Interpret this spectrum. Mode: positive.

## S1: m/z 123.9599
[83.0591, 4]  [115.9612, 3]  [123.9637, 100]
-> Reads as inorganic or metal-containing ion. This scan alone may not settle the call. tR 10.4 min.

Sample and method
Sample origin: Homo sapiens
Instrument: maXis impact HD
This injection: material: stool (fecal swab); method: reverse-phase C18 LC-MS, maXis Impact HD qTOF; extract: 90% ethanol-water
Dataset: American Gut Phase 1 - Metabolomics
